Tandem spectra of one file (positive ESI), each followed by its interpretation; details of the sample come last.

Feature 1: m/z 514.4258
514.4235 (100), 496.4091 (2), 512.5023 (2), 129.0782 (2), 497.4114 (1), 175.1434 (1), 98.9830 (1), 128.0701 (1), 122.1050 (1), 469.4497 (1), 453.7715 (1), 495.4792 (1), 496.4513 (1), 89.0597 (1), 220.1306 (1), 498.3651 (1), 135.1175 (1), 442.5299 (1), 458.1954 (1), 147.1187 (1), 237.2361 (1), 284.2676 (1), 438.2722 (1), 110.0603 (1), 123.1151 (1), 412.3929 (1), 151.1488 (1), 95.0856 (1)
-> Best ion formula, uncertain: C33H56NO3+. A better scan would help confirm this. Eluted at 9.4 min.

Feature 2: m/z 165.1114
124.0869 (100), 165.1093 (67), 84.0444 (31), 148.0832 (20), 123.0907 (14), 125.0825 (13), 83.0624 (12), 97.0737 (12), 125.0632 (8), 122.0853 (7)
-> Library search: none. No formula scored well. Eluted at 9.4 min.

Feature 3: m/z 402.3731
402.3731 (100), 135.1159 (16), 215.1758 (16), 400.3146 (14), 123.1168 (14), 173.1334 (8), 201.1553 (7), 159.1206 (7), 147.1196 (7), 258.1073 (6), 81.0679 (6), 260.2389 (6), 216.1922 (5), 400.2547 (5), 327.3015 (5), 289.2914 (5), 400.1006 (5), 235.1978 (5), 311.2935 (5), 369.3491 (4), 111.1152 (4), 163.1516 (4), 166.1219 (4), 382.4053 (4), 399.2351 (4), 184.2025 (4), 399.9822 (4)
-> Best ion formula, uncertain: C27H48NO+. Eluted at 9.4 min.

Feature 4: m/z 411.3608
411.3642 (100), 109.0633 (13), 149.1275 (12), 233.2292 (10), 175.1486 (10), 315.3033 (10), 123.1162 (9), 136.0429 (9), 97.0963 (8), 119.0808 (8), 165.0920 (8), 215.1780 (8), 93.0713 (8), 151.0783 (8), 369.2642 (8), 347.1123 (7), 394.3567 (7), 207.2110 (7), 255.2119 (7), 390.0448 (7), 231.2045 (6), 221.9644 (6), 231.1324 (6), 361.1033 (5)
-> Best ion formula, uncertain: C29H47O+. A better scan would help confirm this. Eluted at 9.4 min.

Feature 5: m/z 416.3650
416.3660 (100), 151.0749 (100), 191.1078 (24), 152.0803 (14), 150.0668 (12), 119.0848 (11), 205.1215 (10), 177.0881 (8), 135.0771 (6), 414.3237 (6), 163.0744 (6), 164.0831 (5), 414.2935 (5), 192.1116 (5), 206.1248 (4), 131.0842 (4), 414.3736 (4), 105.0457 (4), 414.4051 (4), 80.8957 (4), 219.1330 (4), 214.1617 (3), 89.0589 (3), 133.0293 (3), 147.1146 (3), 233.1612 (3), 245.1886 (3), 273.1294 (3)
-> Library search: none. Candidate ion formulas, none certain: C24H51NO2P+ 0.11. Fragments with one fitting formula: 119.0848 C9H11+. Eluted at 9.4 min.

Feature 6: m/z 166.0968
124.0867 (100, C6H10N3+ loss of C2H2O), 166.0973 (92, C8H12N3O+ (precursor)), 148.0831 (6), 83.0597 (5, C4H7N2+ loss of C4H5NO), 125.0870 (4), 108.0732 (4), 123.0835 (3), 151.0108 (3), 84.0440 (2), 150.0643 (2), 125.9878 (2)
-> Ion C8H12N3O+, likely [M+H]+ of C8H11N3O; structure open. A better scan would help confirm this. (p = 0.79). Eluted at 9.5 min.

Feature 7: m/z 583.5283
283.2635 (100, C18H35O2+), 265.2516 (46, C18H33O+), 284.2673 (16), 247.2399 (14), 266.2545 (10), 547.5103 (8), 248.2408 (6), 111.1168 (5, C8H15+), 167.1415 (4), 195.1762 (4), 171.1378 (4), 213.1827 (4), 199.1803 (4), 143.1044 (3), 299.2523 (3), 113.1322 (3), 227.2039 (3), 93.0710 (3), 121.0895 (3), 581.2859 (3), 97.1019 (3), 149.1304 (3), 529.5006 (3), 548.5040 (3), 185.1515 (3), 530.4935 (3), 139.1549 (3), 524.4992 (2)
-> The ion is C36H71O5+. A better scan would help confirm this. (p = 0.95). Eluted at 9.6 min.

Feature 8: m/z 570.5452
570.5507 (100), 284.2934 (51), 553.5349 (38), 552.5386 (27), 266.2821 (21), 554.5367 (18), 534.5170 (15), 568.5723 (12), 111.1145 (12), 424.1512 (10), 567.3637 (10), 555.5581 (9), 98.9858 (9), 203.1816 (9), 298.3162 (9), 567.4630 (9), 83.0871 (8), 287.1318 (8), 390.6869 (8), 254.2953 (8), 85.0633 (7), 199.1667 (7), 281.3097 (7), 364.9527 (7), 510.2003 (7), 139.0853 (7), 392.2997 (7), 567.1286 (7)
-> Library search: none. No formula scored well. Eluted at 9.6 min.

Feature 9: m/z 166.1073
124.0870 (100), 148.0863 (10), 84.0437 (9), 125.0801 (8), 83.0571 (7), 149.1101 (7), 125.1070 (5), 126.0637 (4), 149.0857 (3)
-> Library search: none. No formula scored well. Fragments with one fitting formula: 124.0870 C6H10N3+. Eluted at 9.6 min.

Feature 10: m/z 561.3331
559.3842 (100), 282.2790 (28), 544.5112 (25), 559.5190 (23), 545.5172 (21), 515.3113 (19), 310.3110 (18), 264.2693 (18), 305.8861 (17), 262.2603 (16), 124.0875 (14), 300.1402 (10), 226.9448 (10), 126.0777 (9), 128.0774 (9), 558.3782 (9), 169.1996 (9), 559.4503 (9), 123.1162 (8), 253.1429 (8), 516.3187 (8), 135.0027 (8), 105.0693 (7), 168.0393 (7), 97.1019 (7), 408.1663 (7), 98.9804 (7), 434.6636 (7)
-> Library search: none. No formula scored well. Fragments with one fitting formula: 123.1162 C9H15+, 105.0693 C8H9+. Eluted at 9.6 min.

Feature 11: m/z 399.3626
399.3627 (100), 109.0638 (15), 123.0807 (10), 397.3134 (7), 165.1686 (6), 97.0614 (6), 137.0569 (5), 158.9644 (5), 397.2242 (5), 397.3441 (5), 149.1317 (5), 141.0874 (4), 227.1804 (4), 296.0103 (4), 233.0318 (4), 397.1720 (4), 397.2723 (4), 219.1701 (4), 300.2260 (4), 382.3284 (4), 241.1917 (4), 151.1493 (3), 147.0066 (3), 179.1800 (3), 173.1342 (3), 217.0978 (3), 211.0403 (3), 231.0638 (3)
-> Best ion formula, uncertain: C28H47O+. Eluted at 9.6 min.

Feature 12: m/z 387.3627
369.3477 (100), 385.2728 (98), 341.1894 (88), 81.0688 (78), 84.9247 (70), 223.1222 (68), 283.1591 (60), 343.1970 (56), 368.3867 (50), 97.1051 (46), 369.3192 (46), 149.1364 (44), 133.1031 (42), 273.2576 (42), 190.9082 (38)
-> The ion is C27H47O+. A better scan would help confirm this. Eluted at 9.6 min.

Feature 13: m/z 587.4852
255.2312 (100, C16H31O2+), 227.1990 (58), 256.2364 (19), 228.2019 (16), 283.2617 (9, C18H35O2+), 117.0889 (9), 107.9685 (8), 585.4141 (7), 584.0590 (7), 584.5408 (7), 291.3106 (6), 413.1478 (5), 585.2733 (5), 99.0814 (5), 125.0906 (5), 229.2100 (5), 264.2168 (4), 520.2612 (4), 272.1217 (4), 298.2512 (4), 158.9636 (4), 199.1332 (4), 257.2390 (4), 327.1946 (4), 587.4775 (4), 265.2701 (4), 267.2576 (4), 528.0555 (4)
-> Best ion formula, uncertain: C34H67O7+. A better scan would help confirm this. (p = 0.81). Eluted at 9.6 min.

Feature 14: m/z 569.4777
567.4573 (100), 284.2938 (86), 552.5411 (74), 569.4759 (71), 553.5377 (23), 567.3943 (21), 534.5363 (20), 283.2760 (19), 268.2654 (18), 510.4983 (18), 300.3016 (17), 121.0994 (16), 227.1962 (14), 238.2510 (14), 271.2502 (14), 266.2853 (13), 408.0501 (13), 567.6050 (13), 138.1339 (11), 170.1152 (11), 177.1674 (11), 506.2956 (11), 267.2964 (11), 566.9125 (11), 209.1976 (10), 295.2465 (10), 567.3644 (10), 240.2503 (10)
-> Best ion formula, uncertain: C34H65O6+. This ion alone may not settle the call. Much of the strong signal is not assigned to this ion. Eluted at 9.6 min.

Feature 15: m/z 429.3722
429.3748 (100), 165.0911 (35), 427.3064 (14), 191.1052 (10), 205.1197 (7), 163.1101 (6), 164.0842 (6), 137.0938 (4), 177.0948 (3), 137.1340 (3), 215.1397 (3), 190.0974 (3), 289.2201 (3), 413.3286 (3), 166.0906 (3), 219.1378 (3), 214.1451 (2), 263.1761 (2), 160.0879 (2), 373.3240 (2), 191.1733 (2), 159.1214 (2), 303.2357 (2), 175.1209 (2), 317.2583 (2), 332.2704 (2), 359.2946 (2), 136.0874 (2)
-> The ion is C29H49O2+. A better scan would help confirm this. Eluted at 9.7 min.

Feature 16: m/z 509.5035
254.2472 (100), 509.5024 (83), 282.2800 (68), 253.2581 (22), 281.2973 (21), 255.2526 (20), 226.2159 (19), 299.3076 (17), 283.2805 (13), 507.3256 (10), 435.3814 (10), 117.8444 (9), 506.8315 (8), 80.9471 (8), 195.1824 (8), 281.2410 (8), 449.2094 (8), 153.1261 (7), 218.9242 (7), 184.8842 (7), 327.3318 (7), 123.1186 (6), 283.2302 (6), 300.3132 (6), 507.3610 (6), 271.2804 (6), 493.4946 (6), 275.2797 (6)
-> Best ion formula, uncertain: C32H65N2O2+. Eluted at 9.7 min.

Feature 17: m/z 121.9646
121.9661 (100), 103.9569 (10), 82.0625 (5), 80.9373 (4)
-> Likely inorganic or metal-containing ion. (p = 0.80). Eluted at 9.8 min.

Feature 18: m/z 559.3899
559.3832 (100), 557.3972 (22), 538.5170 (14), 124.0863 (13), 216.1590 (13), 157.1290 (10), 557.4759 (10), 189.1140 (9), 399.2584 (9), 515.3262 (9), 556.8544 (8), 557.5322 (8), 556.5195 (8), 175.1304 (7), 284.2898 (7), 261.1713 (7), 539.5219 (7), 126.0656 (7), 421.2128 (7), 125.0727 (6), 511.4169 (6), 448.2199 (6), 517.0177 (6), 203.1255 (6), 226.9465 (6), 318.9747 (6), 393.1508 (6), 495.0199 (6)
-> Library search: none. No formula scored well. Fragments with one fitting formula: 126.0656 C5H8N3O+, 124.0863 C6H10N3+. Eluted at 9.8 min.

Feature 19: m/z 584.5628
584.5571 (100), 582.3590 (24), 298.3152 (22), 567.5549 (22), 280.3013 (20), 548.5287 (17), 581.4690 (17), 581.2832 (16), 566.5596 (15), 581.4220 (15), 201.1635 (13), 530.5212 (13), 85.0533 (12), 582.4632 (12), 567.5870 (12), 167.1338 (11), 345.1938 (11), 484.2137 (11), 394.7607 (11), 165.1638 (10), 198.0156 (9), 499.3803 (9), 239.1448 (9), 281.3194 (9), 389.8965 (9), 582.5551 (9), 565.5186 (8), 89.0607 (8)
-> The ion is C36H74NO4+. A better scan would help confirm this. Eluted at 9.9 min.

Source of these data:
Species: Homo sapiens
Mass spectrometer: maXis
Study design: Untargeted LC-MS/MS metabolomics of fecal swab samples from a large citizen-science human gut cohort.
Clinical group: healthy
Extract: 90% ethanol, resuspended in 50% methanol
Material: feces
Project: AmericanGut3K dataset
Tags: Fecal
Accession: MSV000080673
